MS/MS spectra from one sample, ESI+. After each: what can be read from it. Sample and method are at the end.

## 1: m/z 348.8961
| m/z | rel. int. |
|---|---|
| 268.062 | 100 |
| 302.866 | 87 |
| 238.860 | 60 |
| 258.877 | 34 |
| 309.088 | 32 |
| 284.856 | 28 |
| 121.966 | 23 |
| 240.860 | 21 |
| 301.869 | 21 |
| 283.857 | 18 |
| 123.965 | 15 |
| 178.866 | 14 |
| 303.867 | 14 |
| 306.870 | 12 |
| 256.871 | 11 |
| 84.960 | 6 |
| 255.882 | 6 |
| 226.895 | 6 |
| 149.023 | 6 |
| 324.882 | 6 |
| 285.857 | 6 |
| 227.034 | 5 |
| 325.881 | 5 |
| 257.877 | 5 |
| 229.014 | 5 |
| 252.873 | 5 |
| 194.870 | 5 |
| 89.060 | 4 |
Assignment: Reads as inorganic or metal-containing ion. Confidence 0.80. Retention time: 198 s.

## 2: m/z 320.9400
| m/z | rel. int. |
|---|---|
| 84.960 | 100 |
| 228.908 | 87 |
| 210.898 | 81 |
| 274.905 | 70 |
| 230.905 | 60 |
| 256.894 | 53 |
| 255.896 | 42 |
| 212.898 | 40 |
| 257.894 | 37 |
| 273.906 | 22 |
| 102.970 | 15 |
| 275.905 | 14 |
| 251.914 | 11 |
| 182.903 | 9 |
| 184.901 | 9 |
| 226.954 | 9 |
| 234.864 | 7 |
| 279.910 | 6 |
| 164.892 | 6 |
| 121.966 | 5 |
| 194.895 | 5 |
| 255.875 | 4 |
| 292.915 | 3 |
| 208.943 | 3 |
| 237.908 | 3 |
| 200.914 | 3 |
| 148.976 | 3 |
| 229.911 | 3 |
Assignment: Reads as inorganic or metal-containing ion. Confidence 0.80. Retention time: 201 s.

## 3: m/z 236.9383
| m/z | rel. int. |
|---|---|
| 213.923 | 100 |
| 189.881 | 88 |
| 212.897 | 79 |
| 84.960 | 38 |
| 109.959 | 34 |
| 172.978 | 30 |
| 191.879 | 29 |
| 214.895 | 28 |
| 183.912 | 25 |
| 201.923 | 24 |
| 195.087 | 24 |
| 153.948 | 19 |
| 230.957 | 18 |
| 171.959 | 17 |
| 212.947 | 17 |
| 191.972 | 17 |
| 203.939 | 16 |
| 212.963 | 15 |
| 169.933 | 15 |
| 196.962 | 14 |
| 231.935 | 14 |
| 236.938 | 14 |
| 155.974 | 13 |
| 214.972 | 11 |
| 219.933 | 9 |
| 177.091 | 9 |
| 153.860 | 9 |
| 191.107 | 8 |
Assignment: Reads as inorganic or metal-containing ion. Confidence 0.80. Retention time: 203 s.

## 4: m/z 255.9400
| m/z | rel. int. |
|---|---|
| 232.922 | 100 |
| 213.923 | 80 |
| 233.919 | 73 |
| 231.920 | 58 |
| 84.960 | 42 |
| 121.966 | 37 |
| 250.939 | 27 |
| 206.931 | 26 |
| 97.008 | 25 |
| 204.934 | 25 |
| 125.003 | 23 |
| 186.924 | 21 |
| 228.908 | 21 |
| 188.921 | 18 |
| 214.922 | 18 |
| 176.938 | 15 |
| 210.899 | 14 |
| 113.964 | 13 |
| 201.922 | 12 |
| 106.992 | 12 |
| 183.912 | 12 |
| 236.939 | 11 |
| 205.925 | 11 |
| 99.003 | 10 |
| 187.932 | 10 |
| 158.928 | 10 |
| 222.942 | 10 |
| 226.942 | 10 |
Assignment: Reads as inorganic or metal-containing ion. Confidence 0.80. Retention time: 210 s.

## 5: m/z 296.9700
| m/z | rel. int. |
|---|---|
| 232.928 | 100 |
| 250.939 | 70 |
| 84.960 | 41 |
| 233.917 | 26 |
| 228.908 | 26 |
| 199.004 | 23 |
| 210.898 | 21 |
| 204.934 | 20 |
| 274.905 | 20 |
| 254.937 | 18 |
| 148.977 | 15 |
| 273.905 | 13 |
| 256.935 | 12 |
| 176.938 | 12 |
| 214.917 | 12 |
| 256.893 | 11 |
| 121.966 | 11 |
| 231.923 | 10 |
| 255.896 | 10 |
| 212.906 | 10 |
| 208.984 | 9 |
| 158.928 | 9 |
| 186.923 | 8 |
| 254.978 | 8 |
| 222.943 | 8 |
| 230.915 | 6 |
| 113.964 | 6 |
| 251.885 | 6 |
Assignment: Reads as inorganic or metal-containing ion. A better scan would help confirm this. Confidence 0.78. Retention time: 211 s.

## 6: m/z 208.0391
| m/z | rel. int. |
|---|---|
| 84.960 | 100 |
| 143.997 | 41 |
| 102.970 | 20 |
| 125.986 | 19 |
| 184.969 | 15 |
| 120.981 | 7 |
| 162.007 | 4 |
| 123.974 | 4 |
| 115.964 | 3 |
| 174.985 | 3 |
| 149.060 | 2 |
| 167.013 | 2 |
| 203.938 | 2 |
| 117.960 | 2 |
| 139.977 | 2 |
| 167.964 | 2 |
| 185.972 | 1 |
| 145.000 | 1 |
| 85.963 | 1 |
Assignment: Likely calcium adduct ion: CaC7H10N3O2+. Confidence 0.80. Retention time: 212 s.

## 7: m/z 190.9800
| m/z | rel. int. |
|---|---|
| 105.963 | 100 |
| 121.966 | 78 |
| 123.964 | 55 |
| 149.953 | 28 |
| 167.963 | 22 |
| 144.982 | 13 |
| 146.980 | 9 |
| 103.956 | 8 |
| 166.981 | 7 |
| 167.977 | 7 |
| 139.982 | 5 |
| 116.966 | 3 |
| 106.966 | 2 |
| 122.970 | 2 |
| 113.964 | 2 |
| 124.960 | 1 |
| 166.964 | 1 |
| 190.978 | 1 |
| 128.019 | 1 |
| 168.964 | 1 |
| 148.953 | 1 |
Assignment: Reads as inorganic or metal-containing ion. Confidence 0.80. Retention time: 213 s.

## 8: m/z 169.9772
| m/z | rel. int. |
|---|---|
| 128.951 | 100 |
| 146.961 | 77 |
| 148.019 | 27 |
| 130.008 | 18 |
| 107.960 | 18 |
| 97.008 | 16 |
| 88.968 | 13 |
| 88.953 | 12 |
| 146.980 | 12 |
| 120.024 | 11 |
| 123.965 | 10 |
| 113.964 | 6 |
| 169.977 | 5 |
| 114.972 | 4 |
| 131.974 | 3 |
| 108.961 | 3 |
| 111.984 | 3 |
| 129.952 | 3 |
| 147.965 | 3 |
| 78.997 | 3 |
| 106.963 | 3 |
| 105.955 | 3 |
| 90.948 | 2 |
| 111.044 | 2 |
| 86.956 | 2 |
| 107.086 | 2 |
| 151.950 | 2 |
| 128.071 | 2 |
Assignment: Reads as inorganic or metal-containing ion. Confidence 0.80. Retention time: 214 s.

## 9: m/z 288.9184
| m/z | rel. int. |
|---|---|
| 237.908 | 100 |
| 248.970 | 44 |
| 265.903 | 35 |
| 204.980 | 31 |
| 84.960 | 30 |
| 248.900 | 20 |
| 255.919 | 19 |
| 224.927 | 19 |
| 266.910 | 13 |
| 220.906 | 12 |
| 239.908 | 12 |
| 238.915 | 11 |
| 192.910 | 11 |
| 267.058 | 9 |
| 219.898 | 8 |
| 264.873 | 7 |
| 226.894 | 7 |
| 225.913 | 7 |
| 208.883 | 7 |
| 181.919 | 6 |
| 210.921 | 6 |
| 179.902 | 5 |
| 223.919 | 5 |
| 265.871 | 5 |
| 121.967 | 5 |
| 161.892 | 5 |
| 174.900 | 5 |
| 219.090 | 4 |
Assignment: Reads as inorganic or metal-containing ion. Confidence 0.80. Retention time: 215 s.

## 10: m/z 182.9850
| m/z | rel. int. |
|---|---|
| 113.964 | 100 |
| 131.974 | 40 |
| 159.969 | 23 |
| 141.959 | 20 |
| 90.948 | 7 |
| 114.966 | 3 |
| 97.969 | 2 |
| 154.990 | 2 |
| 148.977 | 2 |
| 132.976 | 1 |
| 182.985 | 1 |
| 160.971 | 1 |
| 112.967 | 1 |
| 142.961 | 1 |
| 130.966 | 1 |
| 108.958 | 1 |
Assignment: Reads as inorganic or metal-containing ion. Confidence 0.80. Retention time: 216 s.

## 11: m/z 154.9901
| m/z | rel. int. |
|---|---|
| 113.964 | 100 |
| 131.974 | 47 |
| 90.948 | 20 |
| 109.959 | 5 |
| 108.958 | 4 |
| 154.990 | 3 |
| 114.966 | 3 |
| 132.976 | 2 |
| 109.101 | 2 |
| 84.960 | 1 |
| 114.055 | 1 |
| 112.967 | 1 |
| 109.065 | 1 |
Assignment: Reads as inorganic or metal-containing ion. Confidence 0.80. Retention time: 216 s.

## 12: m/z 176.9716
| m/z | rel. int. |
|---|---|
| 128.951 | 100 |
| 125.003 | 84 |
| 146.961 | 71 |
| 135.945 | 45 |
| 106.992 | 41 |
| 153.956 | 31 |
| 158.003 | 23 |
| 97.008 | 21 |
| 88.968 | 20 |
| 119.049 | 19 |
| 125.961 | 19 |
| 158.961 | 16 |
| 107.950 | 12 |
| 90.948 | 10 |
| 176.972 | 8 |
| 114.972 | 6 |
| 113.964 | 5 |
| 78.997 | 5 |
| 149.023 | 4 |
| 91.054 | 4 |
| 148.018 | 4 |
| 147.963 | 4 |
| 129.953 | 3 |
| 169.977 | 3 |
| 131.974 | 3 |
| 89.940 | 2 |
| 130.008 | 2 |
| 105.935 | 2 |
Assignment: Reads as inorganic or metal-containing ion. Confidence 0.80. Retention time: 217 s.

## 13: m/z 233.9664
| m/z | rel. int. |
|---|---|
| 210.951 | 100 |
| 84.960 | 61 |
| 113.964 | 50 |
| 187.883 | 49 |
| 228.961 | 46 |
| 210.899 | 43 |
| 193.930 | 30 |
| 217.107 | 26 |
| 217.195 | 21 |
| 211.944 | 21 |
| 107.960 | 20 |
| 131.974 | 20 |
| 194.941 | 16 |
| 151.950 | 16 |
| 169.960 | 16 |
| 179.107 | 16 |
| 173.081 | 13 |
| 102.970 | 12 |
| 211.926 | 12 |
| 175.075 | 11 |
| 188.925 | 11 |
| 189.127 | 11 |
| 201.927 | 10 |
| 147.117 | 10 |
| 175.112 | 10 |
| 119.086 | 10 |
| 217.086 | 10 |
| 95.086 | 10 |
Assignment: Reads as inorganic or metal-containing ion. Confidence 0.80. Retention time: 218 s.

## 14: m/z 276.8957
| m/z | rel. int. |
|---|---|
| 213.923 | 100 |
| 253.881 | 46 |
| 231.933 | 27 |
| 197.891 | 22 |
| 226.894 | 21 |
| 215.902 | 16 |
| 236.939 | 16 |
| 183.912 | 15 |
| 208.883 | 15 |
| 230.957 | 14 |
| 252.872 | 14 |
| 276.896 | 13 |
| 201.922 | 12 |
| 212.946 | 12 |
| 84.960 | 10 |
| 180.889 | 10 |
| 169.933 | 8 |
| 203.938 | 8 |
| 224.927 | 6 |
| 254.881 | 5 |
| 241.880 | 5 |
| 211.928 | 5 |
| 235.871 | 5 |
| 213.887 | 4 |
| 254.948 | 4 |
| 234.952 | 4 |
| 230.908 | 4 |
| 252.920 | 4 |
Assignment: Reads as inorganic or metal-containing ion. Confidence 0.80. Retention time: 218 s.

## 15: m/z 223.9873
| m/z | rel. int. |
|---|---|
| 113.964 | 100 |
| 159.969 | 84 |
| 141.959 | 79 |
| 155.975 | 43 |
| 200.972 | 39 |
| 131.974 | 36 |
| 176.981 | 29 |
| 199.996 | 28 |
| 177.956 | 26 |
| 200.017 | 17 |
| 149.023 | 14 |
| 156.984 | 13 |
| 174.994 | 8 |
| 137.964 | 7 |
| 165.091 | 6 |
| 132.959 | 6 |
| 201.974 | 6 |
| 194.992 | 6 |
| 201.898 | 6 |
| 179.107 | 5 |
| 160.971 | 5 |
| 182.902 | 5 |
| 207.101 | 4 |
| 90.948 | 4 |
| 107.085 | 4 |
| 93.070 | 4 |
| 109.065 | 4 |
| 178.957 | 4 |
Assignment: Reads as inorganic or metal-containing ion. Confidence 0.80. Retention time: 219 s.

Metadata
Mass spectrometer: Q Exactive
This injection: run type: blank
Dataset: ONR RatStudy
Keywords: Sleep Deprivation
MassIVE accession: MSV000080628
